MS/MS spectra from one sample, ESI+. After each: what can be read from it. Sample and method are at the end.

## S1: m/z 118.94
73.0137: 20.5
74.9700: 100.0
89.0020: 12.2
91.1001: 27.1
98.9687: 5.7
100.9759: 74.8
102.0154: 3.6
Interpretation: Reads as inorganic or metal-containing ion. It comes off at 6.7 min.

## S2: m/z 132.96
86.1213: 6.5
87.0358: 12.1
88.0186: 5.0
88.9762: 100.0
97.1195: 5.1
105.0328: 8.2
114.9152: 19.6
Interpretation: Reads as inorganic or metal-containing ion. It comes off at 6.7 min.

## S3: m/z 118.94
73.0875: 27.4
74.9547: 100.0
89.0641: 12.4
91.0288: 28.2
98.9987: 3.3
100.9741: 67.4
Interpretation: Reads as inorganic or metal-containing ion. This scan alone may not settle the call. It comes off at 6.7 min.

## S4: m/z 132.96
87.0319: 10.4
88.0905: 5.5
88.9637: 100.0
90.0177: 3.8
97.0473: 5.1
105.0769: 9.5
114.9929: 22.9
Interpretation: Reads as inorganic or metal-containing ion. This scan alone may not settle the call. It comes off at 6.7 min.

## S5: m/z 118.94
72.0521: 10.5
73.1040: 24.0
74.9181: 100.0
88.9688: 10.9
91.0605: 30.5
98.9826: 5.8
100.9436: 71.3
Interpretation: Reads as inorganic or metal-containing ion. It comes off at 6.7 min.

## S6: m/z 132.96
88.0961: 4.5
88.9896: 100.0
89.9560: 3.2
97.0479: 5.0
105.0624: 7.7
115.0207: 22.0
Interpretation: Reads as inorganic or metal-containing ion. This scan alone may not settle the call. It comes off at 6.8 min.

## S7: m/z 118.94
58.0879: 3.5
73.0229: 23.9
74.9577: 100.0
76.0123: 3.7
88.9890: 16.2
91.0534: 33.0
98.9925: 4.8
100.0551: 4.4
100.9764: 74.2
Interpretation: Reads as inorganic or metal-containing ion. It comes off at 6.8 min.

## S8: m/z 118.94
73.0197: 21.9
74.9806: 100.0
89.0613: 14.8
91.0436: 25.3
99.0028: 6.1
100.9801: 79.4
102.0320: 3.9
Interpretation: Reads as inorganic or metal-containing ion. This scan alone may not settle the call. It comes off at 6.8 min.

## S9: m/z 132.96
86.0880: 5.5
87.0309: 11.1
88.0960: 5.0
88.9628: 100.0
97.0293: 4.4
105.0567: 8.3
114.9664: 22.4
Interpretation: Reads as inorganic or metal-containing ion. This scan alone may not settle the call. It comes off at 6.8 min.

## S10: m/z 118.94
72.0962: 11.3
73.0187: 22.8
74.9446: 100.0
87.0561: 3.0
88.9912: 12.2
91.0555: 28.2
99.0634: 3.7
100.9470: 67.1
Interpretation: Reads as inorganic or metal-containing ion. This scan alone may not settle the call. It comes off at 6.8 min.

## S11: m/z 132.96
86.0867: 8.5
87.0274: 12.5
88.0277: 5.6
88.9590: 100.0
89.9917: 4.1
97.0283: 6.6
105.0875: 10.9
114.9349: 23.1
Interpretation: Reads as inorganic or metal-containing ion. This scan alone may not settle the call. It comes off at 6.8 min.

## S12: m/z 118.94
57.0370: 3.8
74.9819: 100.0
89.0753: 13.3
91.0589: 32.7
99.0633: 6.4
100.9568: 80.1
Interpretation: Reads as inorganic or metal-containing ion. This scan alone may not settle the call. It comes off at 6.8 min.

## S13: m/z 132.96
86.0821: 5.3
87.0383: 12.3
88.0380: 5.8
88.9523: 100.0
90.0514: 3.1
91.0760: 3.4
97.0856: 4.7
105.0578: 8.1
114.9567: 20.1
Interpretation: Reads as inorganic or metal-containing ion. This scan alone may not settle the call. It comes off at 6.8 min.

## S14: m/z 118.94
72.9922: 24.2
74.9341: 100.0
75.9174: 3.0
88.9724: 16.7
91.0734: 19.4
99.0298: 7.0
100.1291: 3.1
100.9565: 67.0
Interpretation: Reads as inorganic or metal-containing ion. This scan alone may not settle the call. It comes off at 6.8 min.

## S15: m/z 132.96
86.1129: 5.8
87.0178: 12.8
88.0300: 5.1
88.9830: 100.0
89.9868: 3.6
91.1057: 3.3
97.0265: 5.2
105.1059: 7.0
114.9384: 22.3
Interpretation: Reads as inorganic or metal-containing ion. This scan alone may not settle the call. It comes off at 6.9 min.

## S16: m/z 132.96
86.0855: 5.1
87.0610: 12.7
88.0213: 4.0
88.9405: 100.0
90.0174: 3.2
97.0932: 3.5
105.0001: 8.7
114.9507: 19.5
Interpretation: Reads as inorganic or metal-containing ion. This scan alone may not settle the call. It comes off at 6.9 min.

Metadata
MS platform: LTQ Orbitrap Velos (Thermo Scientific)
Run type: pooled QC
Title: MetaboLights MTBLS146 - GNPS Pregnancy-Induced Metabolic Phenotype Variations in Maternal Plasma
Tags: Homo sapiens
